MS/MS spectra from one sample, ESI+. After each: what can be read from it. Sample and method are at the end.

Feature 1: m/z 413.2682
Vs (>50%):
413.270 [C24H38NaO4+ precursor]
S (20-50%):
271.227 [C16H31O3+]
M (5-20%):
83.082,109.104 [C8H13+],121.104,240.235,272.228
-> Likely formula C24H38O4 ([M+Na]+, ion C24H38NaO4+). A better scan would help confirm this. RT = 326 s.
Structure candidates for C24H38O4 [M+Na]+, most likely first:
- Apocholic acid, CC(CCC(=O)O)C1CCC2=C3CCC4CC(O)CCC4(C)C3CC(O)C21C: 0.38
- 3alpha,12beta-Dihydroxy-5beta-chol-6-en-24-oic Acid, CC(CCC(=O)O)C1CCC2C3C=CC4CC(O)CCC4(C)C3CC(O)C12C: 0.04
- 3alpha,7beta-Dihydroxy-5beta-chol-22-en-24-oic Acid, CC(C=CC(=O)O)C1CCC2C3C(O)CC4CC(O)CCC4(C)C3CCC12C: 0.03
- something else: 0.55

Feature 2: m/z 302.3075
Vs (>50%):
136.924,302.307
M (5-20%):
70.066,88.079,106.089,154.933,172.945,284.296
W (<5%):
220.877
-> Ion formula C18H40NO2+; adduct and structure open. A better scan would help confirm this. RT = 347 s

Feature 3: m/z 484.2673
Vs (>50%):
299.259 [C18H35O3+],405.264
M (5-20%):
88.041 [C3H6NO2+],98.986 [H4O4P+],155.013,173.026,184.076 [C5H15NO4P+],216.986,300.264,311.129 [C12H24O7P+],312.258 [C18H34NO3+],406.266
W (<5%):
123.118 [C9H15+]
-> Likely the lipid LPS 15:0 (C21H42NO9P, [M+H]+). RT = 360 s

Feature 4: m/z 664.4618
Vs (>50%):
133.087 [C6H13O3+],177.113 [C8H17O4+]
S (20-50%):
89.062 [C4H9O2+]
M (5-20%):
87.045 [C4H7O2+],131.071 [C6H11O3+],134.091,175.099 [C8H15O4+],221.141 [C10H21O5+],259.207 [C18H27O+],265.168 [C12H25O6+],299.186 [C16H27O5+],353.216 [C23H29O3+],595.255,647.429
W (<5%):
149.097 [C10H13O+],209.119 [C12H17O3+],309.192 [C14H29O7+]
-> Best ion formula, uncertain: C34H66NO11+. A better scan would help confirm this. RT = 366 s.
Structure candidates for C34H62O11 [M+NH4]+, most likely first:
- Oxtoxynol-10, CC(C)(C)CC(C)(C)c1ccc(OCCOCCOCCOCCOCCOCCOCCOCCOCCOCCO)cc1: 0.10
- CC(C)(C)c1ccc(OCCOCCOCCOCCOCCOCCOCCOCCOCCOCCO)c(C(C)(C)C)c1: 0.03
- CCCCCCCCc1ccc(OCCOCCOCCOCCOCCOCCOCCOCCOCCOCCO)cc1: 0.03
- something else: 0.84

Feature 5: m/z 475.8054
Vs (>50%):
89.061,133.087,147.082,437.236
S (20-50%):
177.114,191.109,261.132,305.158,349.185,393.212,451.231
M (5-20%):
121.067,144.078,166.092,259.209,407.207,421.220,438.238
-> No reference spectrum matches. Formula: undetermined. By mass alone: 121.067 C8H9O+, 89.061 C4H9O2+. Possible markers: 89.061 (polyethylene glycol unit). RT = 368 s

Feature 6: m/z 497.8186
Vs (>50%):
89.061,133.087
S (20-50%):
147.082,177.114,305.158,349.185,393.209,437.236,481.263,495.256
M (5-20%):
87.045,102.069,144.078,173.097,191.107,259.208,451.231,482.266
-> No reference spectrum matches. Formula: undetermined. By mass alone: 89.061 C4H9O2+, 87.045 C4H7O2+. Possible markers: 89.061 (polyethylene glycol unit). RT = 368 s

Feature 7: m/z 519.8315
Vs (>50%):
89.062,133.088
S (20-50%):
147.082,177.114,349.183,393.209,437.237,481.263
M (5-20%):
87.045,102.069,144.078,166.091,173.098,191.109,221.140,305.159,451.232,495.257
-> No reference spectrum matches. Formula: undetermined. By mass alone: 89.062 C4H9O2+, 87.045 C4H7O2+. Possible markers: 89.062 (polyethylene glycol unit). RT = 369 s

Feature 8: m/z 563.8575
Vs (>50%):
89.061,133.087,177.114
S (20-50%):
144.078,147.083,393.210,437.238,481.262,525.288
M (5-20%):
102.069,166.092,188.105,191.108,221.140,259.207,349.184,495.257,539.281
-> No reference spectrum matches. Formula: undetermined. By mass alone: 89.061 C4H9O2+. Possible markers: 89.061 (polyethylene glycol unit). RT = 369 s

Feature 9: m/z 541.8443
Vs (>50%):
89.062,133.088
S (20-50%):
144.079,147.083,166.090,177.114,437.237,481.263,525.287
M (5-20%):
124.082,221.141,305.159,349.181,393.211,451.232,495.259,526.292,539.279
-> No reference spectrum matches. Formula: undetermined. By mass alone: 89.062 C4H9O2+. Possible markers: 89.062 (polyethylene glycol unit). RT = 371 s

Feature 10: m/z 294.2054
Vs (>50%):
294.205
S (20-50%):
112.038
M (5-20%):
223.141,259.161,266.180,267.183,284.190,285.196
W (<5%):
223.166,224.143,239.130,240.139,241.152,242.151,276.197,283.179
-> [M+Na]+ of C15H29NO3; probably N-Dodecanoyl-N-methylglycine, CCCCCCCCCCCC(=O)N(C)CC(=O)O or a near isomer. RT = 373 s

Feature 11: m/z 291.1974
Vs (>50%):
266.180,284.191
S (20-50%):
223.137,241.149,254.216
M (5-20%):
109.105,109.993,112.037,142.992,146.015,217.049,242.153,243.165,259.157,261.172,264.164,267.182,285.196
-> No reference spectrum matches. Formula: undetermined. Losses from the precursor: C5H8 to 223.137. RT = 376 s

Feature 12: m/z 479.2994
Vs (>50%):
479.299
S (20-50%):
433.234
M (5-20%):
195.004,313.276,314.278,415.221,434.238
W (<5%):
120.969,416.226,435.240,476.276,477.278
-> Ion formula C25H44NaO7+; adduct and structure open. Another ion of the same compound would help confirm this. RT = 382 s

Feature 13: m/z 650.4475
Vs (>50%):
133.087 [C6H13O3+],219.176 [C15H23O+],263.202 [C17H27O2+]
S (20-50%):
89.061 [C4H9O2+],121.066 [C8H9O+],165.093 [C10H13O2+],177.114 [C8H17O4+],633.420,650.447 [C33H64NO11+ precursor]
M (5-20%):
135.082 [C9H11O+],147.083 [C10H11O+],175.099 [C8H15O4+],209.120 [C12H17O3+],220.179,221.138,264.205,307.229 [C19H31O3+],634.424 [C32H60NO11+ loss of CH4]
-> Tentatively CCCCCCCCOc1ccc(COCCOCCOCCOCCOCCOCCOCCOCCOCCO)cc1 or a related isomer (C33H60O11, [M+NH4]+). A better scan would help confirm this. RT = 382 s

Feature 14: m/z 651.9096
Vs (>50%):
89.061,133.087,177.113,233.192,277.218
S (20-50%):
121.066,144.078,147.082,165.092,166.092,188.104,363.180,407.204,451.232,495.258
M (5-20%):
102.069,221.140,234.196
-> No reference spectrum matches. Formula: undetermined. By mass alone: 89.061 C4H9O2+. Possible markers: 89.061 (polyethylene glycol unit). RT = 391 s

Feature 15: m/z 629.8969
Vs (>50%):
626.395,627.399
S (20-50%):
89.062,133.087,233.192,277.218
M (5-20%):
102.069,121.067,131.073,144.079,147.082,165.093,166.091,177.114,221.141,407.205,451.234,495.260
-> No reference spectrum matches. Formula: undetermined. By mass alone: 89.062 C4H9O2+. Possible markers: 89.062 (polyethylene glycol unit). RT = 392 s

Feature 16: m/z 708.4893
Vs (>50%):
133.087 [C6H13O3+],233.192 [C16H25O+],277.218 [C18H29O2+],708.489 [C36H70NO12+ precursor]
S (20-50%):
89.061 [C4H9O2+],165.093 [C10H13O2+],177.114 [C8H17O4+],278.221,691.462
M (5-20%):
121.066 [C8H9O+],147.082 [C10H11O+],175.098 [C8H15O4+],209.119 [C12H17O3+],221.140 [C10H21O5+],234.196,259.207 [C18H27O+],321.244 [C20H33O3+],692.467
-> Tentatively Octoxynol-11, CC(C)(C)CC(C)(C)c1ccc(OCCOCCOCCOCCOCCOCCOCCOCCOCCOCCOCCO)cc1 or a related isomer (C36H66O12, [M+NH4]+). RT = 393 s.
Structure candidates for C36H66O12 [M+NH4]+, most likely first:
- Octoxynol-11, CC(C)(C)CC(C)(C)c1ccc(OCCOCCOCCOCCOCCOCCOCCOCCOCCOCCOCCO)cc1: 0.38
- CCCCCCCCc1ccc(OCCOCCOCCOCCOCCOCCOCCOCCOCCOCCOCCO)cc1: 0.11
- something else: 0.51

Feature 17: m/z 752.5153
Vs (>50%):
133.087 [C6H13O3+],177.114 [C8H17O4+],233.192 [C16H25O+],277.218 [C18H29O2+],752.515 [C38H74NO13+ precursor]
S (20-50%):
89.061 [C4H9O2+],165.093 [C10H13O2+],278.222,735.488
M (5-20%):
121.066 [C8H9O+],147.082 [C10H11O+],175.098 [C8H15O4+],209.119 [C12H17O3+],221.140 [C10H21O5+],234.195,259.208 [C18H27O+],321.244 [C20H33O3+],736.492
-> Tentatively CC(C)(C)CC(C)(C)c1ccc(OCCOCCOCCOCCOCCOCCOCCOCCOCCOCCOCCOCCO)cc1 or a related isomer (C38H70O13, [M+NH4]+). RT = 393 s.
Structure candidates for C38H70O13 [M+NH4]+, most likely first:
- CC(C)(C)CC(C)(C)c1ccc(OCCOCCOCCOCCOCCOCCOCCOCCOCCOCCOCCOCCO)cc1: 0.47
- CCCCCCCCc1ccc(OCCOCCOCCOCCOCCOCCOCCOCCOCCOCCOCCOCCO)cc1: 0.12
- something else: 0.41

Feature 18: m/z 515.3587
Vs (>50%):
121.066 [C8H9O+],233.192 [C16H25O+],277.218 [C18H29O2+]
S (20-50%):
89.061,133.088,147.082 [C10H11O+],165.093 [C10H13O2+]
M (5-20%):
122.070,135.082 [C9H11O+],149.097 [C10H13O+],163.113 [C11H15O+],166.096,177.116,209.119 [C12H17O3+],234.195,278.221,403.234 [C20H35O8+]
W (<5%):
93.071 [C7H9+]
-> [M+H]+ of C28H50O8; best candidate, uncertain: CC(C)(C)CC(C)(C)c1ccc(OCCOCCOCCOCCOCCOCCOCCO)cc1. Likely class: Benzene and substituted derivatives. RT = 396 s.
Structure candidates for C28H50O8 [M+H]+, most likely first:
- CC(C)(C)CC(C)(C)c1ccc(OCCOCCOCCOCCOCCOCCOCCO)cc1: 0.65
- CCCCCCCCc1ccc(OCCOCCOCCOCCOCCOCCOCCO)cc1: 0.03
- something else: 0.32

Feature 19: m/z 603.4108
Vs (>50%):
133.088 [C6H13O3+],233.192 [C16H25O+],277.218 [C18H29O2+]
S (20-50%):
89.061 [C4H9O2+],121.066 [C8H9O+],147.082 [C10H11O+],165.093 [C10H13O2+],177.114 [C8H17O4+]
M (5-20%):
87.046 [C4H7O2+],134.091,149.098 [C10H13O+],163.113 [C11H15O+],191.109 [C12H15O2+],209.119 [C12H17O3+],234.195,259.207 [C18H27O+],278.221,321.243 [C20H33O3+]
-> [M+H]+ of C32H58O10; best candidate, uncertain: Igepal CA, CC(C)(C)CC(C)(C)c1ccc(OCCOCCOCCOCCOCCOCCOCCOCCOCCO)cc1. Likely class: Benzene and substituted derivatives. RT = 396 s.
Structure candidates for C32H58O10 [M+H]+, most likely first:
- Igepal CA, CC(C)(C)CC(C)(C)c1ccc(OCCOCCOCCOCCOCCOCCOCCOCCOCCO)cc1: 0.54
- something else: 0.46

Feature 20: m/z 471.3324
Vs (>50%):
121.066 [C8H9O+],165.093 [C10H13O2+],233.192 [C16H25O+],277.218 [C18H29O2+]
S (20-50%):
89.061,133.087,147.082 [C10H11O+]
M (5-20%):
93.071 [C7H9+],119.087 [C9H11+],122.070,135.082 [C9H11O+],149.098 [C10H13O+],166.096,177.121,209.119 [C12H17O3+],234.195,278.221,359.208 [C18H31O7+]
-> [M+H]+ of C26H46O7; best candidate, uncertain: CC(C)(C)CC(C)(C)c1ccc(OCCOCCOCCOCCOCCOCCO)cc1. Likely class: Benzene and substituted derivatives. RT = 397 s.
Structure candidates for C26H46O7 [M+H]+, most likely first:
- CC(C)(C)CC(C)(C)c1ccc(OCCOCCOCCOCCOCCOCCO)cc1: 0.63
- something else: 0.37

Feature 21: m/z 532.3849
Vs (>50%):
121.066 [C8H9O+],133.087,165.093 [C10H13O2+],233.192 [C16H25O+],277.218 [C18H29O2+]
S (20-50%):
89.061,147.082 [C10H11O+],177.114,209.119 [C12H17O3+],278.221,403.233 [C20H35O8+],515.359 [C28H51O8+ loss of NH3]
M (5-20%):
149.098 [C10H13O+],166.096,234.195,321.244,404.237,516.361
-> [M+NH4]+ of C28H50O8, probably CC(C)(C)CC(C)(C)c1ccc(OCCOCCOCCOCCOCCOCCOCCO)cc1. Likely class: Benzene and substituted derivatives. RT = 398 s.
Structure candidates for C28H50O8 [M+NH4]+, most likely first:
- CC(C)(C)CC(C)(C)c1ccc(OCCOCCOCCOCCOCCOCCOCCO)cc1: 0.76
- something else: 0.24

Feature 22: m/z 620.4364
Vs (>50%):
89.061 [C4H9O2+],133.087 [C6H13O3+],233.191 [C16H25O+],277.217 [C18H29O2+],540.005
S (20-50%):
121.066 [C8H9O+],147.082 [C10H11O+],149.097 [C10H13O+],165.093 [C10H13O2+],177.114 [C8H17O4+],209.119 [C12H17O3+],278.222,477.989,491.284,558.018,603.409,620.436 [C32H62NO10+ precursor]
M (5-20%):
604.414
-> [M+NH4]+ of C32H58O10; best candidate, uncertain: Igepal CA, CC(C)(C)CC(C)(C)c1ccc(OCCOCCOCCOCCOCCOCCOCCOCCOCCO)cc1. Likely class: Benzene and substituted derivatives. RT = 400 s.
Structure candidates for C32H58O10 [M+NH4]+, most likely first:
- Igepal CA, CC(C)(C)CC(C)(C)c1ccc(OCCOCCOCCOCCOCCOCCOCCOCCOCCO)cc1: 0.51
- CCCCCCCCc1ccc(OCCOCCOCCOCCOCCOCCOCCOCCOCCO)cc1: 0.13
- CC(C)CCCCCc1ccc(OCCOCCOCCOCCOCCOCCOCCOCCOCCO)cc1: 0.04
- something else: 0.32

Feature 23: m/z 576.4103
Vs (>50%):
133.087 [C6H13O3+],165.093 [C10H13O2+],233.192 [C16H25O+],277.218 [C18H29O2+]
S (20-50%):
89.061 [C4H9O2+],121.066 [C8H9O+],147.082 [C10H11O+],149.097 [C10H13O+],177.114 [C8H17O4+],209.118 [C12H17O3+],278.221,447.259 [C22H39O9+],559.383
M (5-20%):
163.114 [C11H15O+],234.194,321.245,560.386,576.411 [C30H58NO9+ precursor]
-> [M+NH4]+ of C30H54O9; best candidate, uncertain: Anapoe-X-114, CC(C)(C)CC(C)(C)c1ccc(OCCOCCOCCOCCOCCOCCOCCOCCO)cc1. RT = 401 s.
Structure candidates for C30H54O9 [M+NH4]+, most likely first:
- Anapoe-X-114, CC(C)(C)CC(C)(C)c1ccc(OCCOCCOCCOCCOCCOCCOCCOCCO)cc1: 0.59
- something else: 0.41

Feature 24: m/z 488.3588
Vs (>50%):
121.066 [C8H9O+],133.087,165.093 [C10H13O2+],359.207 [C18H31O7+]
S (20-50%):
89.061,177.113,209.118 [C12H17O3+],233.191 [C16H25O+],277.217
M (5-20%):
122.069,135.082 [C9H11O+],147.081 [C10H11O+],149.097 [C10H13O+],163.113 [C11H15O+],271.154 [C14H23O5+],278.221,360.213,471.335 [C26H47O7+ loss of NH3]
-> Tentatively CC(C)(C)CC(C)(C)c1ccc(OCCOCCOCCOCCOCCOCCO)cc1 or a related isomer (C26H46O7, [M+NH4]+). Likely class: Benzene and substituted derivatives. RT = 401 s.
Structure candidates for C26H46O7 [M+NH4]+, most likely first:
- CC(C)(C)CC(C)(C)c1ccc(OCCOCCOCCOCCOCCOCCO)cc1: 0.42
- something else: 0.58

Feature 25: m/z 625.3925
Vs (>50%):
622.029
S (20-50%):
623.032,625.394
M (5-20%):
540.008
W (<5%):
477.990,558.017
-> Ion formula C32H58NaO10+; adduct and structure open. Another ion of the same compound would help confirm this. Some main peaks are unassigned, so the spectrum may be mixed. RT = 406 s

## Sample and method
Organism or sample type: Homo sapiens
MS platform: maXis
Preparation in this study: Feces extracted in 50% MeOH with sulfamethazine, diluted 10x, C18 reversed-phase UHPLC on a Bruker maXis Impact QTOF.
Treatment: no buffer
Material: feces
Extract: 50% methanol
Method: C18 RP-UHPLC, Bruker maXis Impact
Clinical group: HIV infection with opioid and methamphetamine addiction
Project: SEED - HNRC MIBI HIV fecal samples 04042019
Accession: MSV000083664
